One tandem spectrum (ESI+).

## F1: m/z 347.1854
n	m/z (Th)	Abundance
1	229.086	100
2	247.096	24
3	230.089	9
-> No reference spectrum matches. No confident formula. RT = 3.1 min

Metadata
Source: Euphorbiaceae
Instrument: Q-Exactive Plus
Study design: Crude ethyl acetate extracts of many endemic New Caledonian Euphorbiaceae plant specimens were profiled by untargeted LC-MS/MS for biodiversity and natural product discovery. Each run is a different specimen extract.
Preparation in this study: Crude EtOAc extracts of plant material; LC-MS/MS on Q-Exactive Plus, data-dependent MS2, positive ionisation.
Material: plant crude extract
Method: Q-Exactive Plus, ddMS2, positive mode
Setting: New Caledonia
Extract: ethyl acetate
Data set: New Caledonian Euphorbiaceae part2
Accession: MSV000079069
